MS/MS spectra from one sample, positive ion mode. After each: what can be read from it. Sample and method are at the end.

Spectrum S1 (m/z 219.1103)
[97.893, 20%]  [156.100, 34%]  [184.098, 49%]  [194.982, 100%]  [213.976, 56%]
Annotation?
Best ion formula, uncertain: C10H16N2NaO2+. This ion alone may not settle the call. Retention time: 368 s.

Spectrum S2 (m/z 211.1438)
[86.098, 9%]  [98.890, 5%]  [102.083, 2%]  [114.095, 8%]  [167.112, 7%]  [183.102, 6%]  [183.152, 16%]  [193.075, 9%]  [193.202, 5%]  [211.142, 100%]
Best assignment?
Composition C11H19N2O2+; not identified further. This scan alone may not settle the call. Retention time: 396 s.

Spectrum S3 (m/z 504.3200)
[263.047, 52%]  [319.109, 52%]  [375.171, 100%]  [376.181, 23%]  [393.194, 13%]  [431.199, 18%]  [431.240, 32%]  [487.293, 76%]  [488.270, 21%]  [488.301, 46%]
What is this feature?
Fragments: 487.293 C29H44O4P+, 375.171 C21H28O4P+, 319.109 C17H20O4P+. Tentatively CC(C)(C)c1cc2c(c(C(C)(C)C)c1)OP(=O)(O)Oc1c(cc(C(C)(C)C)cc1C(C)(C)C)C2 (C29H43O4P, [M+NH4]+). Retention time: 413 s.
Structure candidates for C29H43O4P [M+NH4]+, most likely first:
56% CC(C)(C)c1cc2c(c(C(C)(C)C)c1)OP(=O)(O)Oc1c(cc(C(C)(C)C)cc1C(C)(C)C)C2
44% other

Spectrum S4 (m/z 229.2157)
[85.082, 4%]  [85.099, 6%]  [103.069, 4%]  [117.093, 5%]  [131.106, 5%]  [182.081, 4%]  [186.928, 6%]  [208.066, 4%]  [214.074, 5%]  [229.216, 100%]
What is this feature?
Composition C14H29O2+; not identified further. This scan alone may not settle the call. Retention time: 421 s.

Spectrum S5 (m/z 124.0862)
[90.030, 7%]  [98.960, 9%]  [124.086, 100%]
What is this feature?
Best ion formula, uncertain: C6H10N3+. This scan alone may not settle the call. Retention time: 423 s.

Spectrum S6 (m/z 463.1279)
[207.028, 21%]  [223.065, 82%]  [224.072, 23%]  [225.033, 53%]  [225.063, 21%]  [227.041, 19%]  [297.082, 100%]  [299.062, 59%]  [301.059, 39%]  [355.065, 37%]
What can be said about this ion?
Best ion formula, uncertain: C23H22F3N2O3S+. This scan alone may not settle the call. Retention time: 425 s.

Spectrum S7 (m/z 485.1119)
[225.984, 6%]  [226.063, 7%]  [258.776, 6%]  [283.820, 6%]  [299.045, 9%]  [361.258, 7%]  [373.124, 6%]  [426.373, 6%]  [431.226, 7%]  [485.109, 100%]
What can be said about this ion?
Best ion formula, uncertain: C23H21F3N2NaO3S+. This ion alone may not settle the call. Retention time: 425 s.

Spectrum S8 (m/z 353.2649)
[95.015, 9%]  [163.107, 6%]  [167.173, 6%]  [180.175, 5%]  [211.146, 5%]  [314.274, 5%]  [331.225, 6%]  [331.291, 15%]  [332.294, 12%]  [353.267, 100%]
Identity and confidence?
Best ion formula, uncertain: C19H38NaO4+. This ion alone may not settle the call. Retention time: 430 s.

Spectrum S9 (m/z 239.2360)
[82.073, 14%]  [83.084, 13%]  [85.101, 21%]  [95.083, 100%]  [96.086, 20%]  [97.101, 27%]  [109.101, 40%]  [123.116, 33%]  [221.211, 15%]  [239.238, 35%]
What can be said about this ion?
Composition C16H31O+; not identified further. This scan alone may not settle the call. Much of the strong signal is not assigned to this ion. Retention time: 434 s.

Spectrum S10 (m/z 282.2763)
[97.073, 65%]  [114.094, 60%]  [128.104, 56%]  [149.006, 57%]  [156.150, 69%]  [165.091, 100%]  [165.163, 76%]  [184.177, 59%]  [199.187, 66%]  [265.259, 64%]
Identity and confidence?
Best ion formula, uncertain: C18H36NO+. This scan alone may not settle the call. Retention time: 436 s.

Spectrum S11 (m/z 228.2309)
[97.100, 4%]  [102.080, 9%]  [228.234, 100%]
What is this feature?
Best ion formula, uncertain: C14H30NO+. This scan alone may not settle the call. Retention time: 437 s.

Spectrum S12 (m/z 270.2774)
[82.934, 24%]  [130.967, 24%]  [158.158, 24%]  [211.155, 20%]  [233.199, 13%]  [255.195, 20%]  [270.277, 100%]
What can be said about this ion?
Best ion formula, uncertain: C17H36NO+. This scan alone may not settle the call. Retention time: 442 s.

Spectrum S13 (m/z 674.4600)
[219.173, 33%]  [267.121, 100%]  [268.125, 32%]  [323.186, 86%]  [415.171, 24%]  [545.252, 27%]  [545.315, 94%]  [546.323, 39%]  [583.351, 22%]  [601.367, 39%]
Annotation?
Tentatively CC(C)(C)c1cc(CCC(=O)OCC(CO)(CO)COC(=O)CCc2cc(C(C)(C)C)c(O)c(C(C)(C)C)c2)cc(C(C)(C)C)c1O (C39H60O8, [M+NH4]+). Class: Benzene and substituted derivatives. This scan alone may not settle the call. Retention time: 446 s.
Structure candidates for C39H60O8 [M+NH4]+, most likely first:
67% CC(C)(C)c1cc(CCC(=O)OCC(CO)(CO)COC(=O)CCc2cc(C(C)(C)C)c(O)c(C(C)(C)C)c2)cc(C(C)(C)C)c1O
33% other

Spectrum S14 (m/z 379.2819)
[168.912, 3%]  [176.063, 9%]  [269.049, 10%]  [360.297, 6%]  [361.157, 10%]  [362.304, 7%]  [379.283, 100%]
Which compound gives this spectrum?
Composition C21H40NaO4+; not identified further. This ion alone may not settle the call. Retention time: 448 s.

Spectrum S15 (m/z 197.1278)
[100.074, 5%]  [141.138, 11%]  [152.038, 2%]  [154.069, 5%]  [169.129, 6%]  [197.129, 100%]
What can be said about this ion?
Main product ions: 141.138 C8H17N2+, 100.074 C5H10NO+. Likely formula C10H16N2O2 ([M+H]+, ion C10H17N2O2+). Retention time: 451 s.
Structure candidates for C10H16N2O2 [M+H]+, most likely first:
22% CCCC1NC(=O)C2CCCN2C1=O
78% other

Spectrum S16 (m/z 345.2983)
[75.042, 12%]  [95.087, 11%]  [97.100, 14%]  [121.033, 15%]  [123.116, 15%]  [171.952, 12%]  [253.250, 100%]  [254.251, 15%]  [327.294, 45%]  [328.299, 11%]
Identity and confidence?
Fragment formulas: 253.250 C17H33O+, 123.116 C9H15+, 97.100 C7H13+, 75.042 C3H7O2+. Probably MG 17:0, C20H40O4, as [M+H]+. Retention time: 452 s.

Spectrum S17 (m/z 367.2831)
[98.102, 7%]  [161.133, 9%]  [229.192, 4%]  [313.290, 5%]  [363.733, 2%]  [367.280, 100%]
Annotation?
Composition C20H40NaO4+; not identified further. This ion alone may not settle the call. Retention time: 453 s.

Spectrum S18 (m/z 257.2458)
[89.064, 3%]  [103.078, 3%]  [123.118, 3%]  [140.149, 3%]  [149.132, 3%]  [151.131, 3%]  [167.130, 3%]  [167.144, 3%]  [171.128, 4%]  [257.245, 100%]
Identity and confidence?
Best ion formula, uncertain: C16H33O2+. This scan alone may not settle the call. Retention time: 460 s.

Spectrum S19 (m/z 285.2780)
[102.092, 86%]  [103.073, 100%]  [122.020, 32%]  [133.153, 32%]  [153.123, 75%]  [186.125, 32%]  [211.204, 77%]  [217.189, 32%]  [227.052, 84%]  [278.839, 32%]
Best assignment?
Composition C18H37O2+; not identified further. This scan alone may not settle the call. Retention time: 466 s.

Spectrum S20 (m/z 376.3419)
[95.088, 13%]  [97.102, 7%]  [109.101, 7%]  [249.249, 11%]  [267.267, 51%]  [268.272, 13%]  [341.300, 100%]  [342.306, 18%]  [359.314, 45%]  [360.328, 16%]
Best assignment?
Composition C21H46NO4+; not identified further. This scan alone may not settle the call. Retention time: 471 s.

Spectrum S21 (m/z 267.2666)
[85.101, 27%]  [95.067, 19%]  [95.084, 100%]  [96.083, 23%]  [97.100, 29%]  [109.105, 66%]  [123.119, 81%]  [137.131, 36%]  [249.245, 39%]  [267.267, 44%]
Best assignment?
Main product ions: 137.131 C10H17+, 95.084 C7H11+. Composition C18H35O+; not identified further. Much of the strong signal is not assigned to this ion. Retention time: 471 s.

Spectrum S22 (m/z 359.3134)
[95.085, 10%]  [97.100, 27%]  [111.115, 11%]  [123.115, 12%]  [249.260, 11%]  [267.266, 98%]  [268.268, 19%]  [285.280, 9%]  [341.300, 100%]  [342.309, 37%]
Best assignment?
Peaks explained: 267.266 C18H35O+, 123.115 C9H15+, 111.115 C8H15+, 97.100 C7H13+. Probably MG 18:0, C21H42O4, as [M+H]+. Retention time: 476 s.

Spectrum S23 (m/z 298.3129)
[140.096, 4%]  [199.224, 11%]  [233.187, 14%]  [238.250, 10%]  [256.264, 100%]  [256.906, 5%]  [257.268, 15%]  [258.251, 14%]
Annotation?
Likely formula C19H39NO ([M+H]+, ion C19H40NO+). This scan alone may not settle the call. Retention time: 479 s.

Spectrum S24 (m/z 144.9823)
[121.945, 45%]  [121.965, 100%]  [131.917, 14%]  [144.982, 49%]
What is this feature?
Best ion formula, uncertain: C5H2N2NaS+. This scan alone may not settle the call. Much of the strong signal is not assigned to this ion. Retention time: 489 s.

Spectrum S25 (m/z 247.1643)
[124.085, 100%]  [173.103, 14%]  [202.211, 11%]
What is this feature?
Best ion formula, uncertain: C12H19N6+. This scan alone may not settle the call. Retention time: 490 s.

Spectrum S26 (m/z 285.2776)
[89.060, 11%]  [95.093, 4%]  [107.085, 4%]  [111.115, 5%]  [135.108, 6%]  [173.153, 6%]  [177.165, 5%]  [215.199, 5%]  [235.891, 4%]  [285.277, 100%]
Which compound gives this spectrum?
Fragments: 215.199 C13H27O2+, 173.153 C10H21O2+, 111.115 C8H15+, 107.085 C8H11+. Likely formula C18H36O2 ([M+H]+, ion C18H37O2+). Retention time: 493 s.

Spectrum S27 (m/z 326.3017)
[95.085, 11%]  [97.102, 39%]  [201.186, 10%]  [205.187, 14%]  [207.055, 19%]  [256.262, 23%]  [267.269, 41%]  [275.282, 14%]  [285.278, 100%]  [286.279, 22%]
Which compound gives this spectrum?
Assigned ions: 285.278 C18H37O2+, 267.269 C18H35O+, 97.102 C7H13+. Best ion formula, uncertain: C20H40NO2+. Retention time: 493 s.

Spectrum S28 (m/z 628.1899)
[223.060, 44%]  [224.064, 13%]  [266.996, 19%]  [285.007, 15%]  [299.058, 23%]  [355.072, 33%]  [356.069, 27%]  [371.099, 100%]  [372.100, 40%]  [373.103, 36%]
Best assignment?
Assigned ions: 371.099 C16H19O10+, 356.069 C7H18NO15+, 355.072 C8H19O15+, 223.060 C11H11O5+. Best ion formula, uncertain: C27H34NO16+. Retention time: 495 s.

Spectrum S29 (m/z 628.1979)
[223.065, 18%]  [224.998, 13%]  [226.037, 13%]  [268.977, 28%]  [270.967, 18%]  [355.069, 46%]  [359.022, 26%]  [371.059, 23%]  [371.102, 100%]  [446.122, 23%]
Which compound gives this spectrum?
Likely siloxane background ion. This scan alone may not settle the call. Retention time: 496 s.

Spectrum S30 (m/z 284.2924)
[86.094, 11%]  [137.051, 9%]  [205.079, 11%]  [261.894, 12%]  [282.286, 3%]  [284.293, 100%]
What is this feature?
Best ion formula, uncertain: C18H38NO+. Retention time: 501 s.

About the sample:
Instrument: maXis
Run type: blank
Project: Staphylococcus healthy skin isolates
MassIVE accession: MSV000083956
